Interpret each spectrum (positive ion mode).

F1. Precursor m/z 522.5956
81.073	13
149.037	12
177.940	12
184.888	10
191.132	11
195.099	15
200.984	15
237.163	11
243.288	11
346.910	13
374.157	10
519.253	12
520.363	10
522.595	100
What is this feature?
Tentative composition C36H76N+. This scan alone may not settle the call. Much of the strong signal is not assigned to this ion. Eluted at 546 s.

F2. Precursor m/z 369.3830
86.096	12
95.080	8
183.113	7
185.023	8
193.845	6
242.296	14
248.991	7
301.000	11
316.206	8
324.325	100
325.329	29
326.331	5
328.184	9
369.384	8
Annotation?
Likely formula C23H48N2O ([M+H]+, ion C23H49N2O+). This scan alone may not settle the call. Eluted at 471 s.
Structure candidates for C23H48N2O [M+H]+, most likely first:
  Stearamidopropyl dimethylamine, CCCCCCCCCCCCCCCCCC(=O)NCCCN(C)C 31%
  N-[3-(dimethylamino)propyl]-16-methylheptadecanamide, CC(C)CCCCCCCCCCCCCCC(=O)NCCCN(C)C 15%
  N-[1-(dimethylamino)propan-2-yl]octadecanamide, CCCCCCCCCCCCCCCCCC(=O)NC(C)CN(C)C 4%
  not listed 50%
Assigned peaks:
  86.096 = C5H12N+
  324.325 = C21H42NO+ (loss of C2H7N)
  369.384 = precursor

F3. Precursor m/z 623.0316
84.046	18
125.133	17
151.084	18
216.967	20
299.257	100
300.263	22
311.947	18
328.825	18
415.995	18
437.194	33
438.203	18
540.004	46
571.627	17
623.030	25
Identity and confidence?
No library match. Formula: undetermined. By mass alone: 125.133 C9H17+, 84.046 C4H6NO+. Possible markers: 84.046 (glutamate or glutamine fragment). Eluted at 366 s.

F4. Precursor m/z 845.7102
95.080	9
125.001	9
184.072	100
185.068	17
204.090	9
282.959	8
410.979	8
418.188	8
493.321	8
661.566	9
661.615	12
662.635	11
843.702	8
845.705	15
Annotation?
Tentatively the lipid PC O-40:2 (C48H94NO7P, [M+NH4]+). Eluted at 532 s.
Assigned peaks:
  125.001 = C2H6O4P+
  184.072 = C5H15NO4P+
  185.068 = C4H14N2O4P+
  661.566 = C37H78N2O5P+
  661.615 = C43H81O4+

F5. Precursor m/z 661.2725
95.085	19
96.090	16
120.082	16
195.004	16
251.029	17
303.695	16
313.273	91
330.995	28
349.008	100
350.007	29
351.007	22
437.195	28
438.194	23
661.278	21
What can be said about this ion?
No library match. Formula: undetermined. By mass alone: 120.082 C8H10N+, 95.085 C7H11+. Possible markers: 120.082 (phenylalanine immonium). Eluted at 371 s.

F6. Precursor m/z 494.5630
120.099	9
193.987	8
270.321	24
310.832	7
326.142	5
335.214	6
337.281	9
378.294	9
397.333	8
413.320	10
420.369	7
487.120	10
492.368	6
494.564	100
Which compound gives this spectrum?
Tentative composition C34H72N+. This scan alone may not settle the call. Eluted at 515 s.

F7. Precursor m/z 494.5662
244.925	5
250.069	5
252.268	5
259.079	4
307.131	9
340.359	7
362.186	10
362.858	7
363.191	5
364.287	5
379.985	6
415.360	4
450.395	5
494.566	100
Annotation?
Tentative composition C34H72N+. Eluted at 543 s.

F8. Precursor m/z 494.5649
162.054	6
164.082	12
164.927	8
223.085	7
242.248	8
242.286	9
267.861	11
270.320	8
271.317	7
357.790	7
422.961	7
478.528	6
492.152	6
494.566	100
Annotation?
Tentative composition C34H72N+. This scan alone may not settle the call. Eluted at 529 s.

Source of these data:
Study organism: Homo sapiens
Instrument: maXis
Preparation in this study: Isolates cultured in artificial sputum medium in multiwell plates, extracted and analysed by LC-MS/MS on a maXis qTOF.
Medium: artificial sputum medium
Material: culture
Project: CF Strains ASM Media
Tags: Cystic Fibrosis, isolates, pathogen
Repository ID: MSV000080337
